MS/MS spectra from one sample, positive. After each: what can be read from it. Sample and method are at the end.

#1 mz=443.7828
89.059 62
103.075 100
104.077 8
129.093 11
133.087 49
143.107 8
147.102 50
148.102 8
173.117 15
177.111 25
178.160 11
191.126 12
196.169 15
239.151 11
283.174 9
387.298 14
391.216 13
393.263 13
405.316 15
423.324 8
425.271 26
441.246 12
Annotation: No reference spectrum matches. No confident formula. Fragments with one fitting formula: 143.107 C8H15O2+, 89.059 C4H9O2+. Possible markers: 89.059 (polyethylene glycol unit). Eluted at 3.7 min.

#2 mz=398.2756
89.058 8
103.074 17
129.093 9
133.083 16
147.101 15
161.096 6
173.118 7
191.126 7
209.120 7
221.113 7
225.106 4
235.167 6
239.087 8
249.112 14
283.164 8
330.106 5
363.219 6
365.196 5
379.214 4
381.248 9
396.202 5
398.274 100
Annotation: Ion formula probably C18H40NO8+. This scan alone may not settle the call. Eluted at 3.6 min.

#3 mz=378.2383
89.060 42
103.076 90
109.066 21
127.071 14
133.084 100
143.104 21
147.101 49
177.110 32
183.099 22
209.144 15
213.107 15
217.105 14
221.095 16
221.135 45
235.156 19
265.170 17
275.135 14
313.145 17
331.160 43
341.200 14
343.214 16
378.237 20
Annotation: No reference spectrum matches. Ranked ion formulas (unconfirmed): C20H32N3O4+ 0.16. Fragments with one fitting formula: 103.076 C5H11O2+, 89.060 C4H9O2+. Possible markers: 89.060 (polyethylene glycol unit). Eluted at 3.5 min.

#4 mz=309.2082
99.044 34 C5H7O2+
123.077 12
125.094 17
135.080 32 C9H11O+
143.071 13 C7H11O3+
147.116 29 C11H15+
155.109 13
157.098 23
169.100 12 C13H13+
193.120 14 C12H17O2+
215.144 15 C15H19O+ loss of C3H10O3
231.173 16 C16H23O+ loss of C2H6O3
233.152 13 C15H21O2+ loss of C3H8O2
255.174 12 C18H23O+ loss of 3 H2O
273.184 63 C18H25O2+ loss of 2 H2O
275.197 29
291.119 12
291.160 25
291.194 100 C18H27O3+ loss of H2O
292.199 30
293.173 12 C17H25O4+ loss of CH4
293.205 32
Annotation: Ion formula probably C18H29O4+. This scan alone may not settle the call. Eluted at 3.7 min.

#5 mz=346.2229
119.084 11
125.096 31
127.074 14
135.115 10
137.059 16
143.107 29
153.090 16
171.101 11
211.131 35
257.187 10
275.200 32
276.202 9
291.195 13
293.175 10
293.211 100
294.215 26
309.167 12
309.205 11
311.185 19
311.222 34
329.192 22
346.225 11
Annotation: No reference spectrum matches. No confident formula. Mass differences fit H2O + NH3 to 311.185. Fragments with one fitting formula: 143.107 C8H15O2+, 125.096 C8H13O+. Eluted at 3.5 min.

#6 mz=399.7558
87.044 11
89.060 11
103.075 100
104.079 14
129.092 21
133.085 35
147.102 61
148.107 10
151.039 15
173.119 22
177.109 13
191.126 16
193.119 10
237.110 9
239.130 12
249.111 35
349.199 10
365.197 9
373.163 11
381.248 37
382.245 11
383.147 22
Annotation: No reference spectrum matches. No confident formula. Fragments with one fitting formula: 147.102 C7H15O3+, 89.060 C4H9O2+, 87.044 C4H7O2+. Eluted at 3.6 min.

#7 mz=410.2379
89.060 34 C4H9O2+
103.076 45 C5H11O2+
133.086 39 C6H13O3+
147.100 30 C7H15O3+
155.071 17 C8H11O3+
173.083 10 C11H11NO+•
177.109 13
183.065 10 C9H11O4+
191.127 16 C9H19O4+
192.138 12 C12H18NO+
195.119 9
199.095 9 C10H15O4+
217.108 10 C13H15NO2+•
281.177 9
357.286 14
375.302 13
391.210 10
393.214 34
400.251 19
402.231 18
408.201 15
410.235 100 C18H36NO9+ precursor
Annotation: Ion formula probably C18H36NO9+. This scan alone may not settle the call. Eluted at 3.6 min.

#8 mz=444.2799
87.047 12
89.059 44 C4H9O2+
90.063 10
101.058 9 C5H9O2+
103.076 100 C5H11O2+
104.077 8
117.090 14 C6H13O2+
127.072 8
131.073 11
133.086 90 C6H13O3+
147.101 41 C7H15O3+
177.113 56 C8H17O4+
191.122 10
199.126 8
221.138 33 C10H21O5+
222.143 10
283.170 12
327.201 8 C14H31O8+
375.247 8
392.228 8 C18H34NO8+ loss of CH8O2
393.264 11
411.268 8
Annotation: Likely formula C19H38O10 ([M+NH4]+, ion C19H42NO10+). Eluted at 3.7 min.
Candidates, with the chance of each: COCCOCCOCCOCCOCCOCCOCCOCCC(=O)OC as [M+NH4]+: 0.06; COCCOCCOCCOCCOCCOCCOCCOCCOCCON as [M+H]+: 0.04; other: 0.90

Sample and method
Study organism: Homo sapiens
Acquired on: maXis
Preparation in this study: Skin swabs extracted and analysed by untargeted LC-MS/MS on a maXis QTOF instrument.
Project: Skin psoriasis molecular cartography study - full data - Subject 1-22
Tags: Skin, Psoriasis
Accession: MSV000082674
